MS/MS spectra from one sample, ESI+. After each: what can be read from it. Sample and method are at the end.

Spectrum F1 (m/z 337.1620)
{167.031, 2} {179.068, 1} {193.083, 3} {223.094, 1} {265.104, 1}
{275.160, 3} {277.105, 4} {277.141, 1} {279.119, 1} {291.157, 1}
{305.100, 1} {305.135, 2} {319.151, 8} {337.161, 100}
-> Ion C16H26NaO6+, likely [M+Na]+ of C16H26O6; structure open. A better scan would help confirm this. RT = 4.9 min.
Peak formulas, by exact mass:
- 167.031 = C6H8NaO4+
- 179.068 = C8H12NaO3+
- 193.083 = C9H14NaO3+
- 223.094 = C10H16NaO4+
- 265.104 = C12H18NaO5+ (C4H8O lost)
- 275.160 = C15H24NaO3+ (CH2O3 lost)
- 277.105 = C13H18NaO5+ (C3H8O lost)
- 277.141 = C14H22NaO4+ (C2H4O2 lost)
- 279.119 = C13H20NaO5+ (C3H6O lost)
- 291.157 = C15H24NaO4+ (CH2O2 lost)
- 305.135 = C15H22NaO5+ (CH4O lost)
- 319.151 = C16H24NaO5+ (H2O lost)
- 337.161 = precursor

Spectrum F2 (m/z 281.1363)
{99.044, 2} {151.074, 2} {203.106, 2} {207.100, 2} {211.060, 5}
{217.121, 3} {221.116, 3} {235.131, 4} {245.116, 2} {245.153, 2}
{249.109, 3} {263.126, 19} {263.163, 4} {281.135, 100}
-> Ion formula probably C13H22NaO5+. A better scan would help confirm this. RT = 5.1 min.
Peak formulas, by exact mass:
- 99.044 = C5H7O2+
- 151.074 = C9H11O2+
- 203.106 = C13H15O2+ (H7NaO3 lost)
- 221.116 = C13H17O3+ (H5NaO2 lost)
- 235.131 = C12H20NaO3+ (CH2O2 lost)
- 249.109 = C12H18NaO4+ (CH4O lost)
- 263.126 = C13H20NaO4+ (H2O lost)
- 281.135 = precursor

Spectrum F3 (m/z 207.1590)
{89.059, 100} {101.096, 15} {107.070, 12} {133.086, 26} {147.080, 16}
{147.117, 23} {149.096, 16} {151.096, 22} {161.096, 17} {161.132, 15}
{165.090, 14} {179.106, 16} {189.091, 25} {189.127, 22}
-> Tentatively Triethylene glycol monobutyl ether, CCCCOCCOCCOCCO (C10H22O4, [M+H]+). RT = 4.8 min.
Peak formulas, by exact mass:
- 89.059 = C4H9O2+
- 101.096 = C6H13O+
- 107.070 = C4H11O3+
- 133.086 = C6H13O3+ (C4H10O lost)
- 151.096 = C6H15O4+ (C4H8 lost)
Possible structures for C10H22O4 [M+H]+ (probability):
- Triethylene glycol monobutyl ether, CCCCOCCOCCOCCO 64%
- other 36%

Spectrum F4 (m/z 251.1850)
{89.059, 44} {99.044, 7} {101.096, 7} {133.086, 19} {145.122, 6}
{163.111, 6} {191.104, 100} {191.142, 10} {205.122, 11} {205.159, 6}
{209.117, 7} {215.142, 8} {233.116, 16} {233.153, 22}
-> Ion formula C12H27O5+; adduct and structure open. A better scan would help confirm this. RT = 5.1 min

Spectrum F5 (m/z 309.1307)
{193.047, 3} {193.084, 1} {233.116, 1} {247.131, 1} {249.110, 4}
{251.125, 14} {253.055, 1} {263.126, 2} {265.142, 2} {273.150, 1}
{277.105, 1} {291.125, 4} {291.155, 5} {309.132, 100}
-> Ion C14H22NaO6+, likely [M+Na]+ of C14H22O6; structure open. RT = 4.7 min.
Peak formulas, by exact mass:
- 193.047 = C8H10NaO4+
- 193.084 = C9H14NaO3+
- 233.116 = C14H17O3+ (H5NaO3 lost)
- 249.110 = C12H18NaO4+ (C2H4O2 lost)
- 251.125 = C12H20NaO4+ (C2H2O2 lost)
- 309.132 = precursor

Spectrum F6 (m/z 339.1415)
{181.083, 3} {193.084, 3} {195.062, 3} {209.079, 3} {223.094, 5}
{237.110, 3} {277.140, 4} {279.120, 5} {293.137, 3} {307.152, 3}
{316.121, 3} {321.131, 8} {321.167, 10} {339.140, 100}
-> Ion C15H24NaO7+, likely [M+Na]+ of C15H24O7; structure open. RT = 4.9 min.
Peak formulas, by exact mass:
- 181.083 = C8H14NaO3+
- 195.062 = C8H12NaO4+
- 209.079 = C11H13O4+
- 223.094 = C10H16NaO4+
- 277.140 = C14H22NaO4+ (CH2O3 lost)
- 279.120 = C13H20NaO5+ (C2H4O2 lost)
- 321.131 = C15H22NaO6+ (H2O lost)
- 339.140 = precursor

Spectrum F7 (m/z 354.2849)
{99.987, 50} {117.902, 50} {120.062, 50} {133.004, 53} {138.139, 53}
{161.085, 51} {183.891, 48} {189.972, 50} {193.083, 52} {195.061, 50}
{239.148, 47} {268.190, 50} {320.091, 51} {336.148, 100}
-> Ion formula C17H40NO6+; adduct and structure open. A better scan would help confirm this. RT = 5.0 min

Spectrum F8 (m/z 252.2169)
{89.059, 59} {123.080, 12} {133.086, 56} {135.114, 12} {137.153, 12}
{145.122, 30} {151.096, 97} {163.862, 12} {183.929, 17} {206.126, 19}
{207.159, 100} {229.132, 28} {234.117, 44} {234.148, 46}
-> Ion C12H30NO4+, likely [M+NH4]+ of C12H26O4; structure open. Class: Organooxygen compounds. A better scan would help confirm this. RT = 4.8 min.
Peak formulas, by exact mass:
- 89.059 = C4H9O2+
- 123.080 = C8H11O+
- 133.086 = C6H13O3+
- 151.096 = C6H15O4+
- 207.159 = C10H23O4+ (C2H7N lost)

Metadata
Source given for the study: environmental samples
MS platform: LTQ Orbitrap Elite
Study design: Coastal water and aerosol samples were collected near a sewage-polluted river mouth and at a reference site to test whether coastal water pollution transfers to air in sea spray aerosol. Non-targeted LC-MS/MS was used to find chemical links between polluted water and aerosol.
Material: sea spray aerosol on filter
Data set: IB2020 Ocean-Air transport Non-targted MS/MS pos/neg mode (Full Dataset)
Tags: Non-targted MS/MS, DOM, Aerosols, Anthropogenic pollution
